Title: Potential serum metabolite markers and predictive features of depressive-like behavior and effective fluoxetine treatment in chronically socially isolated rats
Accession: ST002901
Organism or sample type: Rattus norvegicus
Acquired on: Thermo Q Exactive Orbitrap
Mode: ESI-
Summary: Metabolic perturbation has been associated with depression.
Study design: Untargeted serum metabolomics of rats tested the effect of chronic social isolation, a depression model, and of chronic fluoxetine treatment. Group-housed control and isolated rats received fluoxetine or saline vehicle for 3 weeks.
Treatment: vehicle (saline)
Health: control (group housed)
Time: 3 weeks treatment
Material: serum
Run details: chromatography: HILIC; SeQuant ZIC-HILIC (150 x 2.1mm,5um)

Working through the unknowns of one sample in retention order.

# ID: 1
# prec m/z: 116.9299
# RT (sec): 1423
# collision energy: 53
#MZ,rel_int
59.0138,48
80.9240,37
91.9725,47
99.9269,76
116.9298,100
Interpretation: Reads as inorganic or metal-containing ion. Confidence 0.65. The spectrum may be mixed.

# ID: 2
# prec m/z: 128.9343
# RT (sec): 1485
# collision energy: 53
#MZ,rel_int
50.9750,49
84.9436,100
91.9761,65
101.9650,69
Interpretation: Reads as inorganic or metal-containing ion. Confidence 0.65. The spectrum may be mixed.

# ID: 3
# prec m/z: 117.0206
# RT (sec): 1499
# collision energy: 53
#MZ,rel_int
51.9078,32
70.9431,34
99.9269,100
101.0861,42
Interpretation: Reads as inorganic or metal-containing ion. Confidence 0.65. The spectrum may be mixed.

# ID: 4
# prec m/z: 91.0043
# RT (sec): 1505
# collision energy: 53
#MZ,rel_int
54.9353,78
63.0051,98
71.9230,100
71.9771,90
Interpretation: Reads as inorganic or metal-containing ion. Confidence 0.65.

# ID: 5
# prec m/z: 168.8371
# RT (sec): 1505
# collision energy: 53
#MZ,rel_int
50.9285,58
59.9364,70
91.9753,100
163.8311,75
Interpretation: Reads as inorganic or metal-containing ion. Confidence 0.65.

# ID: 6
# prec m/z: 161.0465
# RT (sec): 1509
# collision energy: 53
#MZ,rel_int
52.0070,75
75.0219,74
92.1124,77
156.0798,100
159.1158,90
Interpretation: Best ion formula, uncertain: C7H5N4O-. The spectrum may be mixed.

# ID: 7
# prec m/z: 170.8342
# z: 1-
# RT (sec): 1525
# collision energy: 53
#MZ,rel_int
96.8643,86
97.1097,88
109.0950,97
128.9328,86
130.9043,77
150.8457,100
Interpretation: Reads as inorganic or metal-containing ion. Confidence 0.65.

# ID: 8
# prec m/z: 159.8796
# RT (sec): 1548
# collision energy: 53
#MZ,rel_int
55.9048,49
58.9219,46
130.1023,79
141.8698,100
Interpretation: Reads as inorganic or metal-containing ion. Confidence 0.65.

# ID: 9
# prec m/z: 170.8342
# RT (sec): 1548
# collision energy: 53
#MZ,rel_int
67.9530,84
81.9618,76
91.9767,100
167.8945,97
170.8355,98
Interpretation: Reads as inorganic or metal-containing ion. Confidence 0.65.

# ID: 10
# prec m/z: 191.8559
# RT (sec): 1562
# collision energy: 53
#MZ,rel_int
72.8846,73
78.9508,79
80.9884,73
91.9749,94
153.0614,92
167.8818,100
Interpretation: Reads as inorganic or metal-containing ion. Confidence 0.65.

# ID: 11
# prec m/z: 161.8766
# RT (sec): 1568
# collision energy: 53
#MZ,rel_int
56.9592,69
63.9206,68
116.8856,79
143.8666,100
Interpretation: Reads as inorganic or metal-containing ion. Confidence 0.65.

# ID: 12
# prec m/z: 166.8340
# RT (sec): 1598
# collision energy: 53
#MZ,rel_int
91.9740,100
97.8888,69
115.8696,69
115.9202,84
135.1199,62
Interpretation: Reads as inorganic or metal-containing ion. Confidence 0.65.

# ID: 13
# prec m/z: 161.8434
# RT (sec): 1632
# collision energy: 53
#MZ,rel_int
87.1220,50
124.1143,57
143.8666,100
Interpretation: Reads as inorganic or metal-containing ion. This scan alone may not settle the call. Confidence 0.78. The spectrum may be mixed.

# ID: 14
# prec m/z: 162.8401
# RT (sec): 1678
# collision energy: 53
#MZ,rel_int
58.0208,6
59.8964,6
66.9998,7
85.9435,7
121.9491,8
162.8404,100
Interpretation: Reads as inorganic or metal-containing ion. Confidence 0.65.

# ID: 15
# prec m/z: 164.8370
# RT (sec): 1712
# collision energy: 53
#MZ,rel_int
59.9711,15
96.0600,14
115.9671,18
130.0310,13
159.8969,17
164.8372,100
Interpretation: Reads as inorganic or metal-containing ion. Confidence 0.65.

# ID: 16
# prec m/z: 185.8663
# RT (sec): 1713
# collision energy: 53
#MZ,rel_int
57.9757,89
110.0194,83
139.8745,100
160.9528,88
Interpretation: Reads as inorganic or metal-containing ion. Confidence 0.65.

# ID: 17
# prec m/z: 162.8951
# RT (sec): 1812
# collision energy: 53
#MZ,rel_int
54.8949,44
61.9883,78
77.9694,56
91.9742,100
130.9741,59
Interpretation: Reads as inorganic or metal-containing ion. Confidence 0.65. The spectrum may be mixed.

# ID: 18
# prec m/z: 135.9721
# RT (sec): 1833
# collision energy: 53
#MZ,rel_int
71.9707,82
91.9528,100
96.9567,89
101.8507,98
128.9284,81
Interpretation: Reads as inorganic or metal-containing ion. Confidence 0.65.

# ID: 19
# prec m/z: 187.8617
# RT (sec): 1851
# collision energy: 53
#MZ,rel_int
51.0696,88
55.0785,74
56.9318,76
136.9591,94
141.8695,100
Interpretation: Reads as inorganic or metal-containing ion. Confidence 0.65.

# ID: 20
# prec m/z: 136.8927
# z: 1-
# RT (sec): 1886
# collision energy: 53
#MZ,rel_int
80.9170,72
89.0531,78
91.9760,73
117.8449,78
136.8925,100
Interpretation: Reads as inorganic or metal-containing ion. Confidence 0.65. The spectrum may be mixed.

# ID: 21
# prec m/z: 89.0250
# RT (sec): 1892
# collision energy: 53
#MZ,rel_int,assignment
71.0140,3,C3H3O2- (H2O lost)
72.9933,1,C2HO3- (CH4 lost)
87.0094,2,
89.0251,100,precursor
Interpretation: Ion C3H5O3-, likely [M-H]- of C3H6O3; structure open. Confidence 0.84.
Possible structures for C3H6O3 [M-H]- (probability): Lactic acid, CC(O)C(=O)O: 17%; 1,1-dihydroxypropan-2-one, CC(=O)C(O)O: 8%; Dihydroxyacetone, O=C(CO)CO: 6%; prop-2-ene-1,1,2-triol, C=C(O)C(O)O: 5%; 3,3-dihydroxypropanal, O=CCC(O)O: 4%; other: 60%

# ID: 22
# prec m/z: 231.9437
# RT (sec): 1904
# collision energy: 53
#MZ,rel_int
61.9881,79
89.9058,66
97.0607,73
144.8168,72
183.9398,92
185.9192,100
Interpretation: Reads as inorganic or metal-containing ion. Confidence 0.65. The spectrum may be mixed.
